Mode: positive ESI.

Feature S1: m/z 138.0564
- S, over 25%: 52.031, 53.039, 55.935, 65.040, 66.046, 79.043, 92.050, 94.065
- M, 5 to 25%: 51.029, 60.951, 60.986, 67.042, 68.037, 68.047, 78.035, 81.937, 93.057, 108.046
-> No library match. Formula: undetermined. Mass differences fit CH2O to 108.046, CH2O2 to 92.050, C2H4O2 to 78.035. Low-mass fragments fit 92.050 C6H6N+, 78.035 C5H4N+, 65.040 C5H5+, 53.039 C4H5+. Retention time: 0.1 min.

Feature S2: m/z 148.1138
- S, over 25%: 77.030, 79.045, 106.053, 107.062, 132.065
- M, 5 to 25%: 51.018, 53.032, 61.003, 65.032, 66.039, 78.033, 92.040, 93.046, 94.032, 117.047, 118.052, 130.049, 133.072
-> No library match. Formula: undetermined. Retention time: 0.4 min.

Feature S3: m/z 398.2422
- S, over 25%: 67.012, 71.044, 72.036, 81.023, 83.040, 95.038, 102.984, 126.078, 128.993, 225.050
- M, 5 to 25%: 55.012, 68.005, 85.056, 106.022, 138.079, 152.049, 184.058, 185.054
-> Ion formula probably C21H33N3NaO3+. This ion alone may not settle the call. Retention time: 2.7 min.

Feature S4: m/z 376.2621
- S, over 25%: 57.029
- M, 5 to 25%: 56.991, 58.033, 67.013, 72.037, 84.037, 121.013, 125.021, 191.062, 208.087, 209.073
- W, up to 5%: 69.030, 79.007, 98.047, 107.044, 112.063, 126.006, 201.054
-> Ion formula probably C21H34N3O3+. A better scan would help confirm this. Much of the strong signal is not assigned to this ion. Retention time: 2.7 min.

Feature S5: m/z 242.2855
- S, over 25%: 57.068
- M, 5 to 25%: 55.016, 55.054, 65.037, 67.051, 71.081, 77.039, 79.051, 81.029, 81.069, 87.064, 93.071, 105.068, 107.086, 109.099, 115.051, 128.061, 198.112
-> Ion formula C16H36N+; adduct and structure open. A better scan would help confirm this. Retention time: 3.3 min.

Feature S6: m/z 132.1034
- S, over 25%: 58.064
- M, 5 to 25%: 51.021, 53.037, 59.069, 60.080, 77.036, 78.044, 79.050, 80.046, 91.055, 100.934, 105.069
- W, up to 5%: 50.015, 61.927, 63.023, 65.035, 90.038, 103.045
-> Ion C6H14NO2+, likely [M+H]+ of C6H13NO2; structure open. Estimated probability 0.81. Retention time: 3.6 min.
Assigned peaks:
- m/z 58.064 C3H8N+ (C3H6O2 lost)
- m/z 60.080 C3H10N+ (C3H4O2 lost)

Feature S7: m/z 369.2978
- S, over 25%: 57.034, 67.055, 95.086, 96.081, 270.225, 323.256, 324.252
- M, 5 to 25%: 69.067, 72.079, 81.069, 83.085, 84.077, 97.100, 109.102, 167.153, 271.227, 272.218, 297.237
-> Ion formula probably C22H41O4+. Retention time: 3.8 min.

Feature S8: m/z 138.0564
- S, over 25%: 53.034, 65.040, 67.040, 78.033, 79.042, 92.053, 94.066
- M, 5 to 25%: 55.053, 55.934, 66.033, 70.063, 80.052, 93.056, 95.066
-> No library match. Formula: undetermined. Mass differences fit CO2 to 94.066. Low-mass fragments fit 94.066 C6H8N+, 65.040 C5H5+. Retention time: 4.2 min.

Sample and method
Source given for the study: Marine sponges, algae and tunicates
Study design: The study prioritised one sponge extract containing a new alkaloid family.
Method: UPLC-QTOF MS/MS, Agilent 6545
Material: marine sponge n-BuOH extract
Extract: n-BuOH partition of EtOH extract
Title: Marine Specimens Lab
